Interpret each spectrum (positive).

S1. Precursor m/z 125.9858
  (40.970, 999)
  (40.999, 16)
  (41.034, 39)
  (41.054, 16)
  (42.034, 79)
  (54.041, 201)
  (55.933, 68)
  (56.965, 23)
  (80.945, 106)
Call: Likely inorganic or metal-containing ion. Elutes at 1.1 min.

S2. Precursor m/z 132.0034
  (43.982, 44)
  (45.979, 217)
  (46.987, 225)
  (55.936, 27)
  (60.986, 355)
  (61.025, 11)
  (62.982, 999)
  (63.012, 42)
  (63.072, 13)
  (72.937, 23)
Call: Likely inorganic or metal-containing ion. Elutes at 1.1 min.

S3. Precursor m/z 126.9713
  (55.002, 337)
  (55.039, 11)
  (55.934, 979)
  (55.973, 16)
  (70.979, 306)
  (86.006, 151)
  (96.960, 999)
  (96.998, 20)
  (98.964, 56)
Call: Likely inorganic or metal-containing ion. Elutes at 1.1 min.

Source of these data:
Organism: Aspergillus section Flavi
MS platform: Agilent Quadrupole Time-of-Flight LC/MS
Sample: material: agar culture plugs; time: 7 days; medium: Czapek yeast agar (CYA); extract: isopropanol:ethyl acetate (1:3) with 1% formic acid
Project: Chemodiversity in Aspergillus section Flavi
